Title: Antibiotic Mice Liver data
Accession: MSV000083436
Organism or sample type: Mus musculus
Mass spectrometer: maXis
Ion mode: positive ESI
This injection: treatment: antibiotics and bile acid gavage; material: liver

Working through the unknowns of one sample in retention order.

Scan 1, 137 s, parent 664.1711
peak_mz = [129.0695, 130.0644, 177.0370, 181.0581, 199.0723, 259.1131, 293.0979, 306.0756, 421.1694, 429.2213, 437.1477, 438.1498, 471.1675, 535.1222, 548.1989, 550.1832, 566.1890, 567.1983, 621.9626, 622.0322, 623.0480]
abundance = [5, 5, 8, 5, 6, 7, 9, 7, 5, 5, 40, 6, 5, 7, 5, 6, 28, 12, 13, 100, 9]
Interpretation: By mass alone: 130.0644 C9H8N+, 129.0695 C10H9+. No confident formula. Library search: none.

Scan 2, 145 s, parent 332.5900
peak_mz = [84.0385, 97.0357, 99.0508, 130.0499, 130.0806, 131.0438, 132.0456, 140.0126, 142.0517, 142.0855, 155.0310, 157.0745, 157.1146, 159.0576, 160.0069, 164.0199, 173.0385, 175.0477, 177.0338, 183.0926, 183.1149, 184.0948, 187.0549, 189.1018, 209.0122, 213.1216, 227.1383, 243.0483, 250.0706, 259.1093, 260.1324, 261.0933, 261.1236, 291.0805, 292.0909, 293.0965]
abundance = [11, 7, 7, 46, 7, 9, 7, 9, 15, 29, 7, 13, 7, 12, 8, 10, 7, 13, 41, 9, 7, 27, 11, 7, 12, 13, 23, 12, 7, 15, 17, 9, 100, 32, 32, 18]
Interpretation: By mass alone: 130.0499 C5H8NO3+. No confident formula. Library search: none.

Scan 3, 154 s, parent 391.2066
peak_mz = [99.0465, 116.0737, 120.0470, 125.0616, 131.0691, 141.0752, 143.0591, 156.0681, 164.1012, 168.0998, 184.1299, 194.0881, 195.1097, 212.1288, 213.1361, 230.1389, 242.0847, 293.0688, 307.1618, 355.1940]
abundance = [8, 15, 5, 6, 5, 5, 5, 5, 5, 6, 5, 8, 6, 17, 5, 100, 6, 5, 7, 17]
assignment = ["", "", "", "", "C6H11O3+", "", "", "", "", "", "", "", "", "C11H18NO3+ loss of C6H13NO5", "", "C11H20NO4+ loss of C6H11NO4", "", "", "", ""]
Interpretation: Likely formula C17H30N2O8 ([M+H]+, ion C17H31N2O8+). Class: Carboxylic acids and derivatives. A better scan would help confirm this. Estimated probability 0.87.
Chance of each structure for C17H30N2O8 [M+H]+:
CC(C)CC(NCC(=O)C(O)C(O)C(O)CO)C(=O)N1CCCC1C(=O)O (in silico) 16%
something else 84%

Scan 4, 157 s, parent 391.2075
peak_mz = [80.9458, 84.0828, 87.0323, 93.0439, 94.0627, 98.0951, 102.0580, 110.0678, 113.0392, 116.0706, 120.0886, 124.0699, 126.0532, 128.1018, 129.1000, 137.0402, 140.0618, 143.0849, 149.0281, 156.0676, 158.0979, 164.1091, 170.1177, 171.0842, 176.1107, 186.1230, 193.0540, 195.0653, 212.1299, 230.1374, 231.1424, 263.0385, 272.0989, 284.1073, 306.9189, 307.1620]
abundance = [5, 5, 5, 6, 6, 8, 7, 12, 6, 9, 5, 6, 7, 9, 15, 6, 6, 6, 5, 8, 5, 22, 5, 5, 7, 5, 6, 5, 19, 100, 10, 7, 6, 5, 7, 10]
assignment = ["", "", "", "C5H5N2+", "", "", "", "", "C9H5+", "C5H10NO2+", "", "", "", "", "", "", "", "C11H11+", "", "", "", "", "C9H16NO2+", "", "", "", "", "C10H11O4+ loss of C7H20N2O4", "C14H16N2+•", "C11H20NO4+ loss of C6H11NO4", "", "", "", "", "", ""]
Interpretation: Likely formula C17H30N2O8 ([M+H]+, ion C17H31N2O8+). A better scan would help confirm this. Estimated probability 0.86.
Chance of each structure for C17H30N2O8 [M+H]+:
CC(C)CC(NCC(=O)C(O)C(O)C(O)CO)C(=O)N1CCCC1C(=O)O (in silico) 14%
something else 86%

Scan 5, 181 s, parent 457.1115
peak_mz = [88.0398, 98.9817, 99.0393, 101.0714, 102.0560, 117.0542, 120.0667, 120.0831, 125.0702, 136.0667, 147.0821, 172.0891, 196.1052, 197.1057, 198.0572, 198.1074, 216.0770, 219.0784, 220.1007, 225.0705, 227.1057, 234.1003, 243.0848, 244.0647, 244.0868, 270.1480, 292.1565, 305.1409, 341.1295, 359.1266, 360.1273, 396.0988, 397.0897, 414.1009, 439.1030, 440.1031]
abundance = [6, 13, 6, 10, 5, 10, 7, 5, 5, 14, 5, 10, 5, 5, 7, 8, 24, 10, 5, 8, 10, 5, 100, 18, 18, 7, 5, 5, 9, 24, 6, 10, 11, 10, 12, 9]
assignment = ["C3H6NO2+", "", "", "C4H9N2O+", "", "C5H9O3+", "", "", "C6H9N2O+", "", "", "", "", "", "", "C5H16N3O5+", "C11H10N3O2+", "", "", "", "", "C8H17N3O3P+", "C5H16N4O5P+", "", "", "", "", "", "", "", "", "", "C15H18N4O7P+ loss of C2H4O2", "", "", ""]
Interpretation: Tentatively flavin mononucleotide, Cc1cc2nc3c(O)nc(=O)nc-3n(CC(O)C(O)C(O)COP(=O)(O)O)c2cc1C (C17H21N4O9P, [M+H]+). Class: Pteridines and derivatives. Estimated probability 0.58.
Chance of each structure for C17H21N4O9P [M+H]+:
flavin mononucleotide, Cc1cc2nc3c(O)nc(=O)nc-3n(CC(O)C(O)C(O)COP(=O)(O)O)c2cc1C 58%
Cc1ccc2c(nc3c(=O)[nH]c(=O)nc-3n2CC(O)C(O)C(O)COP(=O)(O)O)c1C 15%
Cc1cc2nc3c(=O)[nH]c(=O)nc-3n(CC(O)C(OP(=O)(O)O)C(O)CO)c2cc1C 10%
Cc1cc2nc3c(=O)[nH]c(=O)nc-3n(CC(O)C(O)C(CO)OP(=O)(O)O)c2cc1C 7%
Cc1cc2nc3c(=O)[nH]c(=O)nc-3n(CC(OP(=O)(O)O)C(O)C(O)CO)c2cc1C 3%
something else 7%

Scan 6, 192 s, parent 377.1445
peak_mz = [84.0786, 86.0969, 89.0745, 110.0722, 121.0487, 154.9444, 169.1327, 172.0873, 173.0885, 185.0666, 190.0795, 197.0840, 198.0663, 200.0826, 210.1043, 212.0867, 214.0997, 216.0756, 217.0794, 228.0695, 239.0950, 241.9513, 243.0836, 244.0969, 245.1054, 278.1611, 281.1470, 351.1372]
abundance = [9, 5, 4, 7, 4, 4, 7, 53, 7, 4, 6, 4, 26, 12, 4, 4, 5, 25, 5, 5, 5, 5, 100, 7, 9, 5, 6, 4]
assignment = ["", "C5H12N+", "", "", "C4H9O4+", "", "C9H17N2O+", "C10H10N3+", "", "C6H9N4O3+ loss of C11H12O3", "", "", "C11H8N3O+ loss of C6H13NO5", "C13H12O2+•", "", "C5H14N3O6+ loss of C12H7N", "", "C11H10N3O2+ loss of C6H11NO4", "", "", "", "", "", "C14H14NO3+ loss of C3H7N3O3", "", "", "", ""]
Interpretation: [M+H]+ of C17H20N4O6, probably Riboflavin, Cc1cc2nc3c(=O)[nH]c(=O)nc-3n(CC(O)C(O)C(O)CO)c2cc1C. Class: Pteridines and derivatives. Estimated probability 0.88.
Chance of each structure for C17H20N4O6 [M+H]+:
Riboflavin, Cc1cc2nc3c(=O)[nH]c(=O)nc-3n(CC(O)C(O)C(O)CO)c2cc1C 88%
something else 12%

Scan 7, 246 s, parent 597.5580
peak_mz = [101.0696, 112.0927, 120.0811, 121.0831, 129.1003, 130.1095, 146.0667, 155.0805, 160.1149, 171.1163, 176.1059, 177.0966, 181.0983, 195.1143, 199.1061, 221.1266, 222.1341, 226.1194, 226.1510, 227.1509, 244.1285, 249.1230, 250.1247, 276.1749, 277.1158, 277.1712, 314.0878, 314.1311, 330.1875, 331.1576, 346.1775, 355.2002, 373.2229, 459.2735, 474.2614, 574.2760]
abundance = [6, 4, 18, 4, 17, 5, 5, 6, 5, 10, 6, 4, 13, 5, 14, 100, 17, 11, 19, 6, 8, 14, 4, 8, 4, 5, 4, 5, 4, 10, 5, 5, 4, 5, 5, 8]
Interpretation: By mass alone: 171.1163 C13H15+, 120.0811 C8H10N+. No confident formula. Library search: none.

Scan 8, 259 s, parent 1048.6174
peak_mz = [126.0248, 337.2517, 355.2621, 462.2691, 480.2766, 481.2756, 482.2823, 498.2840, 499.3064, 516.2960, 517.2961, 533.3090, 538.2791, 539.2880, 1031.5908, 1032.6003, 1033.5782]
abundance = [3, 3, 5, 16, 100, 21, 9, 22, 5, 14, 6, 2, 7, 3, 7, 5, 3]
assignment = ["", "", "C24H35O2+", "", "C26H42NO5S+", "", "", "", "", "", "", "", "", "", "C52H91N2O14S2+ loss of NH3", "", ""]
Interpretation: Likely Taurocholic acid, CC(CCC(=O)NCCS(=O)(=O)O)C1CCC2C3C(O)CC4CC(O)CCC4(C)C3CC(O)C12C or a close isomer (C26H45NO7S, [2M+NH4]+). Class: Steroids and steroid derivatives. Another ion of the same compound would help confirm this. Estimated probability 0.71.

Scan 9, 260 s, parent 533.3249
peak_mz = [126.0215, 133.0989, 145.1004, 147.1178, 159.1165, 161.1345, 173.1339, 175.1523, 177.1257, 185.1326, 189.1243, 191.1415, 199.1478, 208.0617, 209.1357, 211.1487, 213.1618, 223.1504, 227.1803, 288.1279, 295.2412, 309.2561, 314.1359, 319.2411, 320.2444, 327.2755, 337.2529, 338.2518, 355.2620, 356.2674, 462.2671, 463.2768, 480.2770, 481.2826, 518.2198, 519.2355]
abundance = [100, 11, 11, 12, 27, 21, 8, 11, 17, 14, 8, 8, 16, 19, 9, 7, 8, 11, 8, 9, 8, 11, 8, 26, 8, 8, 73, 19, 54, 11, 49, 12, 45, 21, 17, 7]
assignment = ["C2H8NO3S+", "", "C11H13+", "", "C12H15+", "", "", "", "", "C14H17+", "", "", "C15H19+", "", "C13H21S+", "C16H19+", "", "C14H23S+", "", "", "", "C23H33+", "", "", "", "", "C24H33O+ loss of C2H16N2O6S", "C20H36NOS+ loss of C6H13NO6", "C24H35O2+ loss of C2H14N2O5S", "", "C26H40NO4S+ loss of H9NO3", "", "C26H42NO5S+ loss of 2 H2O + NH3", "", "", ""]
Interpretation: Likely formula C26H45NO7S ([M+NH4]+, ion C26H49N2O7S+). Class: Steroids and steroid derivatives. Estimated probability 0.95.
Chance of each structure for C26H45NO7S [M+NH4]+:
taurohyocholic acid, CC(CCC(=O)NCCS(=O)(=O)O)C1CCC2C3C(O)C(O)C4CC(O)CCC4(C)C3CCC12C 27%
CC(CCC(=O)NCCS(=O)(=O)O)C1CCC2C3(O)CCC4CC(O)CCC4(C)C3CC(O)C12C 5%
CC(CCC(=O)NCCS(=O)(=O)O)C1CCC2(O)C3C(O)CC4CC(O)CCC4(C)C3CCC12C 4%
something else 64%

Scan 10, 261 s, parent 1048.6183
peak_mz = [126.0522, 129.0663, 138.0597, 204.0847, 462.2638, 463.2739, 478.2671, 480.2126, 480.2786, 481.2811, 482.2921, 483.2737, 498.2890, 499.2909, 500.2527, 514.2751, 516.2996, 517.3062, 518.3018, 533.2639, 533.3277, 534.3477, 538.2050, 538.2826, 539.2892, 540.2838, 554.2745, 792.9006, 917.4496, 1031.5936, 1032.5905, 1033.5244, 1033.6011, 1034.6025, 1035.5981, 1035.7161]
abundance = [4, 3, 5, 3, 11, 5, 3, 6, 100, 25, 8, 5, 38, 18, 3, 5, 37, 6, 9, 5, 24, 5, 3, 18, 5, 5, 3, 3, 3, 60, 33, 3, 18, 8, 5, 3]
assignment = ["", "", "", "", "", "C32H35N2O+", "", "", "", "", "", "", "", "", "", "", "", "C32H41N2O4+", "", "", "", "", "", "", "", "", "", "", "", "", "", "", "", "", "", ""]
Interpretation: Likely Taurocholic acid, CC(CCC(=O)NCCS(=O)(=O)O)C1CCC2C3C(O)CC4CC(O)CCC4(C)C3CC(O)C12C or a close isomer (C26H45NO7S, [2M+NH4]+). Class: Steroids and steroid derivatives. Another ion of the same compound would help confirm this. Estimated probability 0.70.

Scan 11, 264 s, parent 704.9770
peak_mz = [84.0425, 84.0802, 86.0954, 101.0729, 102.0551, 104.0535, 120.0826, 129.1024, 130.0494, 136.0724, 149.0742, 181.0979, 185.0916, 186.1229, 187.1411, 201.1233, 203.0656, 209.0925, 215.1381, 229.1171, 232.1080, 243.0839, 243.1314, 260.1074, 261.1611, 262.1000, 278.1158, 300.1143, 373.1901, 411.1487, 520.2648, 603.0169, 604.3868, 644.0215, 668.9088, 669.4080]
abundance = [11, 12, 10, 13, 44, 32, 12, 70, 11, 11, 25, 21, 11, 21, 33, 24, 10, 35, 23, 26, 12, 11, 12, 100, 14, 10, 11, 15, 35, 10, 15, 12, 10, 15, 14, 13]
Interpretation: By mass alone: 130.0494 C5H8NO3+, 129.1024 C6H13N2O+, 102.0551 C4H8NO2+, 84.0802 C5H10N+. No confident formula. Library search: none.

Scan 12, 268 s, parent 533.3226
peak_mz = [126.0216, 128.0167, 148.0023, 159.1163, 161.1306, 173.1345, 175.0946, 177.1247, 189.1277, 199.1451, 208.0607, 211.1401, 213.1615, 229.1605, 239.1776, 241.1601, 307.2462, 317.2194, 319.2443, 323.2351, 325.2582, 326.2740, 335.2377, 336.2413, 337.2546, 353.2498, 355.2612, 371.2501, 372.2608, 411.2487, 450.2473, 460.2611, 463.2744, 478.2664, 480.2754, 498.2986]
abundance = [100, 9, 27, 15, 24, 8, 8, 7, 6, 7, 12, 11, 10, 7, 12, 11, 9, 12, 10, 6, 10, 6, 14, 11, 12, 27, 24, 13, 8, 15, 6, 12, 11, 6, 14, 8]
assignment = ["C2H8NO3S+", "C5H6NOS+", "", "C12H15+", "", "", "", "", "C13H17O+", "", "C10H10NO4+", "", "", "", "", "", "", "", "C21H35S+", "C15H35N2O3S+", "", "", "C24H31O+ loss of C2H18N2O6S", "C19H32N2O3+•", "C21H37OS+ loss of C5H12N2O6", "C21H37O2S+ loss of C5H12N2O5", "", "C23H35N2S+ loss of C3H14O7", "", "C21H35N2O6+ loss of C5H14OS", "", "C22H40N2O6S+•", "C26H41NO4S+•", "", "C26H42NO5S+ loss of 2 H2O + NH3", ""]
Interpretation: Likely formula C26H45NO7S ([M+NH4]+, ion C26H49N2O7S+). Class: Steroids and steroid derivatives. A better scan would help confirm this. Estimated probability 0.84.
Chance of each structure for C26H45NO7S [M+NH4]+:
taurohyocholic acid, CC(CCC(=O)NCCS(=O)(=O)O)C1CCC2C3C(O)C(O)C4CC(O)CCC4(C)C3CCC12C 22%
CC(CCC(=O)NCCS(=O)(=O)O)C1CCC2C3(O)CCC4CC(O)CCC4(C)C3CC(O)C12C 4%
CC(CCC(=O)NCCS(=O)(=O)O)C1CCC2(O)C3C(O)CC4CC(O)CCC4(C)C3CCC12C 3%
something else 71%

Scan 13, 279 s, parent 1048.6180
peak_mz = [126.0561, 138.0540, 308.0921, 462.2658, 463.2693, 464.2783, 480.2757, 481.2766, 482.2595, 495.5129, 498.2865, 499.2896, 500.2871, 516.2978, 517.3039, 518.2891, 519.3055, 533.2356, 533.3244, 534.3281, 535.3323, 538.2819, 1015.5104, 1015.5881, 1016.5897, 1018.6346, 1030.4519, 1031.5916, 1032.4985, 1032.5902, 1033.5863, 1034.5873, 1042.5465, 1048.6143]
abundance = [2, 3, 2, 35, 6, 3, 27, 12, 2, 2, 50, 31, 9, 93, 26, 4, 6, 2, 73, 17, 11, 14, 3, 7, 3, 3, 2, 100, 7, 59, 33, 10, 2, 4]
assignment = ["", "", "", "", "", "", "", "", "", "", "", "", "", "C26H46NO7S+", "", "", "", "", "", "", "", "", "", "", "", "", "", "C52H91N2O14S2+ loss of NH3", "", "", "", "", "", "C52H94N3O14S2+ precursor"]
Interpretation: Ion formula probably C52H94N3O14S2+. Another ion of the same compound would help confirm this. Estimated probability 0.81.

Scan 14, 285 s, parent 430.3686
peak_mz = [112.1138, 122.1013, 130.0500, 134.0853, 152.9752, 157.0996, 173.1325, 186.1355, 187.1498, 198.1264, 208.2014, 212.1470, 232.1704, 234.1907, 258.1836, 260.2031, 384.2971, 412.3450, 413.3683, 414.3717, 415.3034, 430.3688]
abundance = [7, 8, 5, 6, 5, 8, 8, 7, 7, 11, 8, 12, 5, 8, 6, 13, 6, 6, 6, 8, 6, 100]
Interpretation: Ion formula probably C28H48NO2+. A better scan would help confirm this.

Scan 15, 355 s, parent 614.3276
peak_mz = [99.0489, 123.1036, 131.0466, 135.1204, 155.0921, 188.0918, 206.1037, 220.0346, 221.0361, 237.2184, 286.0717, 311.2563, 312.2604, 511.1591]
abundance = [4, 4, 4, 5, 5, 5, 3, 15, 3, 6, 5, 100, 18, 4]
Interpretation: Ion formula probably C27H53NO12P+.

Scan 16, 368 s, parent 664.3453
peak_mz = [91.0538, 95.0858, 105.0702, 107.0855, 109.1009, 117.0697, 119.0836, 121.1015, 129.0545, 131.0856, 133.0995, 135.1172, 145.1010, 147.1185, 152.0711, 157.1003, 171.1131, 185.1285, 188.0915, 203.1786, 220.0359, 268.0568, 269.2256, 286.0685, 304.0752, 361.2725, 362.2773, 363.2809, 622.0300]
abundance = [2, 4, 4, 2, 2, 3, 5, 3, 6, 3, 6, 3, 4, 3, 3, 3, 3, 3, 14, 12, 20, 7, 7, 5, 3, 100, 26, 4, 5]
assignment = ["", "", "", "", "", "", "", "", "C6H9O3+", "", "", "", "C11H13+", "", "", "", "", "", "C8H14NO4+", "C15H23+", "C7H11NO5P+", "C8H15NO7P+", "C20H29+", "C8H17NO8P+", "", "C23H37O3+", "", "", ""]
Interpretation: Likely formula C31H54NO12P ([M+H]+, ion C31H55NO12P+). Estimated probability 0.80.
Chance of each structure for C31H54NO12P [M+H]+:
CCCCCC=CCC=CCC=CCC=CCCCC(=O)OC(CO)COP(=O)(O)OCCNCC1(O)OCC(O)C(O)C1O (in silico) 15%
CCCCCC=CCC=CCC=CCC=CCCCC(=O)OCC(O)COP(=O)(O)OCCNCC1(O)OCC(O)C(O)C1O (in silico) 5%
something else 80%
